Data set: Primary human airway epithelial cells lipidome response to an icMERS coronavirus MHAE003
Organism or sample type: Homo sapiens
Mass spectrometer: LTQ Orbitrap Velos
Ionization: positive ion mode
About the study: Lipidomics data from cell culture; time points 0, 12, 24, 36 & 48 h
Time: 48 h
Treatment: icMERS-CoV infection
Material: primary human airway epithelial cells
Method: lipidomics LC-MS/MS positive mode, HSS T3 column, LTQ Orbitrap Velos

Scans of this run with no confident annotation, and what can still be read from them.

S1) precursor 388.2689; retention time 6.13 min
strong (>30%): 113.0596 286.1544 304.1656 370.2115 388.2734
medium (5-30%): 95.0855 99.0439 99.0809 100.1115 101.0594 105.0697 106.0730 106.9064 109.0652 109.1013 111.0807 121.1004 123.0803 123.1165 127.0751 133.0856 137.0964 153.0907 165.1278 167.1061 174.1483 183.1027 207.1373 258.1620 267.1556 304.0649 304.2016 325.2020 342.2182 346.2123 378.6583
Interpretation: By mass alone: 165.1278 C11H17O+, 137.0964 C9H13O+, 123.1165 C9H15+, 121.1004 C9H13+, 111.0807 C7H11O+, 109.1013 C8H13+, 109.0652 C7H9O+, 105.0697 C8H9+, 100.1115 C6H14N+, 99.0809 C6H11O+, 95.0855 C7H11+.

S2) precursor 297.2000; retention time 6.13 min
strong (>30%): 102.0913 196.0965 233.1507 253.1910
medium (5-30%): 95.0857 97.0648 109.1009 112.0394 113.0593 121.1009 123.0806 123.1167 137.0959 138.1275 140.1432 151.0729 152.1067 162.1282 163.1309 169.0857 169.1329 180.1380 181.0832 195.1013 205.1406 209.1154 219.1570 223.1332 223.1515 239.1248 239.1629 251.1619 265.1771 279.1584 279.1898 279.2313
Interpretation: By mass alone: 162.1282 C11H16N+, 140.1432 C9H18N+, 138.1275 C9H16N+, 123.1167 C9H15+, 123.0806 C8H11O+, 121.1009 C9H13+, 109.1009 C8H13+, 95.0857 C7H11+.

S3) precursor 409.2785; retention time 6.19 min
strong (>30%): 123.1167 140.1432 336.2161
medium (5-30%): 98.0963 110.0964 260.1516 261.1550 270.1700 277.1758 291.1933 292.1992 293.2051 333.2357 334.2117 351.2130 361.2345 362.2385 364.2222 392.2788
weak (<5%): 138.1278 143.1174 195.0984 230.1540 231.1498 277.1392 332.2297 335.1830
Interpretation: Best ion formula, uncertain: C21H37N4O4+. This ion alone may not settle the call. Estimated probability 0.59.
Peaks: 392.2788 = C21H36N4O3+•; 364.2222 = C19H30N3O4+; 336.2161 = C19H30NO4+; 334.2117 = C18H28N3O3+; 270.1700 = C14H24NO4+; 261.1550 = C10H21N4O4+; 260.1516 = C15H20N2O2+•; 140.1432 = C9H18N+; 123.1167 = C9H15+; 110.0964 = C7H12N+; 98.0963 = C6H12N+
